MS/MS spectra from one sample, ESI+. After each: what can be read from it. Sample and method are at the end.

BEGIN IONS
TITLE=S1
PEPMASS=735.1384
117.054 7 C5H9O3+
145.037 11
147.045 31 C9H7O2+
175.031 9
201.124 8 C12H18NaO+
207.056 8
209.875 8
233.000 10
233.026 29 C6H10NaO8+
345.007 7
371.042 7
379.064 100
380.064 21
427.671 9
529.195 8
557.089 7
592.548 9
611.517 8
619.877 7
622.040 9
733.120 9
733.206 8
END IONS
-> The ion is C30H32NaO20+. This scan alone may not settle the call. RT = 1.4 min

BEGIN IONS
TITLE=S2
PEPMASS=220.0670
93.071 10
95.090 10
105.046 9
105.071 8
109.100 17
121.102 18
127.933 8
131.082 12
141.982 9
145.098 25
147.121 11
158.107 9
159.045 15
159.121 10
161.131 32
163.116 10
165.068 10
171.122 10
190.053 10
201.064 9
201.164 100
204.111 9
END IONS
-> No formula scored well. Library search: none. RT = 1.9 min

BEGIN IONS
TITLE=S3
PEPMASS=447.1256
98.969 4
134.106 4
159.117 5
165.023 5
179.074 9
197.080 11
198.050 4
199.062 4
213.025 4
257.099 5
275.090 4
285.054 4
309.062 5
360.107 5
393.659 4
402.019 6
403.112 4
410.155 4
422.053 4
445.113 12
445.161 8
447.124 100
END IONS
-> Best ion formula, uncertain: C20H24NaO10+. Another ion of the same compound would help confirm this. RT = 2.4 min

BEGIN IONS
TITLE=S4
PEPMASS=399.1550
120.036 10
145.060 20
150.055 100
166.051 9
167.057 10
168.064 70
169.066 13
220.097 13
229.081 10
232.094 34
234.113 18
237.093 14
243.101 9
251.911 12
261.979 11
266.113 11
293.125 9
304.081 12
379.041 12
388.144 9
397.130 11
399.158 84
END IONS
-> Small ions: 145.060 C5H9N2O3+. No formula scored well. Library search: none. RT = 4.0 min

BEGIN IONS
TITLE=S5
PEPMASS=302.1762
99.099 9
111.955 14
173.054 10
179.087 14
180.080 21
181.087 100 C10H13O3+
182.088 16
194.096 14
196.111 70 C14H14N+
197.112 11
208.111 17 C15H14N+
209.082 16
210.130 16
215.023 10
218.048 9
224.108 31 C15H14NO+
238.159 17 C17H20N+
259.096 12
263.738 10
266.154 42 C18H20NO+
267.158 19
284.163 12 C18H22NO2+
END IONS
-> Best ion formula, uncertain: C18H24NO3+. RT = 4.1 min

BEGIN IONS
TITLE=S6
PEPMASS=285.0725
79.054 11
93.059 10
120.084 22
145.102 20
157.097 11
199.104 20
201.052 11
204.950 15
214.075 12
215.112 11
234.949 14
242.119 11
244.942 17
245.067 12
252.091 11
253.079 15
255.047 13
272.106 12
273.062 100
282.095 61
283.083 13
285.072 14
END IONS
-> Small ions: 145.102 C11H13+, 79.054 C6H7+. No formula scored well. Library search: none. RT = 4.6 min

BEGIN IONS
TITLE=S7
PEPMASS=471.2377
131.086 21 C10H11+
161.059 39 C10H9O2+
183.114 29
197.129 27
213.162 22 C16H21+
233.125 22
235.112 27 C17H15O+
247.114 39
281.152 30 C19H21O2+
302.102 21
305.191 28 C22H25O+
307.168 24 C21H23O2+
308.124 25
323.207 21
365.213 24 C24H29O3+
375.194 58 C25H27O3+
393.206 81 C25H29O4+
411.216 26 C25H31O5+
454.227 22
469.189 23
469.326 22
471.236 100 C27H35O7+ (precursor)
END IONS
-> Best ion formula, uncertain: C27H35O7+. RT = 5.3 min

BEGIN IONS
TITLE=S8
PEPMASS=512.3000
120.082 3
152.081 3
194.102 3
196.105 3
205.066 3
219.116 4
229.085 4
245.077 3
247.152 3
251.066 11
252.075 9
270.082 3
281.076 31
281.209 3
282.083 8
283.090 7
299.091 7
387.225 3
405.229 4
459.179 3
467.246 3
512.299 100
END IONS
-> Formula candidates: C23H47NO9P+, score 0.23. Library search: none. RT = 5.7 min

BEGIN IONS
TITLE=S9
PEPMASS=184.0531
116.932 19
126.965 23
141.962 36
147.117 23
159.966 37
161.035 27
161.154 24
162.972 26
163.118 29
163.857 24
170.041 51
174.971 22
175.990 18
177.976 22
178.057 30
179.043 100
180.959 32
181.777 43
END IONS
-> No formula scored well. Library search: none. RT = 7.2 min

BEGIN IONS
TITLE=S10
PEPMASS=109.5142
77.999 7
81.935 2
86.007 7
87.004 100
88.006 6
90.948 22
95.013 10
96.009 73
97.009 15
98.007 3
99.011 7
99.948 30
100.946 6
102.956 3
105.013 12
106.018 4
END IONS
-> No formula scored well. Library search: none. RT = 15.0 min

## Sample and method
Source: Citrus sinensis
MS platform: maXis 4G
Preparation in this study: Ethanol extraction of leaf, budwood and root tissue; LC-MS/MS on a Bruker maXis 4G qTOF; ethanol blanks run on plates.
Genotype: rootstock Swingle
Disease rating: 5
Material: Roots
Extract: ethanol
Setting: orchard grove
Strain: Valencia scion
Health: Sick
Title: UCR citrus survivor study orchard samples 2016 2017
